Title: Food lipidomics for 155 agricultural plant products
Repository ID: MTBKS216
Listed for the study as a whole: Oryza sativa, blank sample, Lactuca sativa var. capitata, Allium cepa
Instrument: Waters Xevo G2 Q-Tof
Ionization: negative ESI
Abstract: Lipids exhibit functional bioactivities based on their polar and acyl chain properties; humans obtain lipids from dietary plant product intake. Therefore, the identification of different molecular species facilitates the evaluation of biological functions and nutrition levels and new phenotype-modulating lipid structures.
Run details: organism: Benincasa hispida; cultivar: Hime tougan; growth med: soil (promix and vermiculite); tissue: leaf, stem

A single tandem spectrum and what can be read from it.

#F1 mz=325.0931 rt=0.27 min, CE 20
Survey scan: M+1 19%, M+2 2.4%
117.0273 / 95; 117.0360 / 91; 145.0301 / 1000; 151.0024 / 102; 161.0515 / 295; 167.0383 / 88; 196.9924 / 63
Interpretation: Ion formula probably C15H17O8-.
Fragment ions: m/z 117.0360 C8H5O-; m/z 145.0301 C9H5O2-
Ranked candidates for C15H18O8 [M-H]-: O=C(C=Cc1ccc(O)cc1)OC1C(O)OC(CO)C(O)C1O (0.16); O=C(C=Cc1ccc(O)cc1)OC1C(O)C(O)C(O)C(O)C1O (0.05); O=C(C=Cc1ccc(O)cc1)OCC1OC(O)C(O)C(O)C1O (0.04); 3-O-(cis-4-coumaroyl)-glucopyranose, O=C(C=Cc1ccc(O)cc1)OC1C(O)C(O)OC(CO)C1O (0.04); other (0.71)
